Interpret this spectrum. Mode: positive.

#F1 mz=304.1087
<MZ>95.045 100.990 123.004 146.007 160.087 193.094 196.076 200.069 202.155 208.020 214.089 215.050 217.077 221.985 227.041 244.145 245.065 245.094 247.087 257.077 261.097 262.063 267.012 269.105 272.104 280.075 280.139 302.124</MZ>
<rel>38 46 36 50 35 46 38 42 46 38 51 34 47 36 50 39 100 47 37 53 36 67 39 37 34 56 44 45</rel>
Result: Losses from the precursor: C3H6 to 262.063. No confident formula. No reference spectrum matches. Retention 1.2 min.

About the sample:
Organism or sample type: Homo sapiens
Mass spectrometer: maXis (Bruker Daltonics maXis series)
Preparation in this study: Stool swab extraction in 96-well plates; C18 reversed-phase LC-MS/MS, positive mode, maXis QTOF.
This injection: material: human stool
Data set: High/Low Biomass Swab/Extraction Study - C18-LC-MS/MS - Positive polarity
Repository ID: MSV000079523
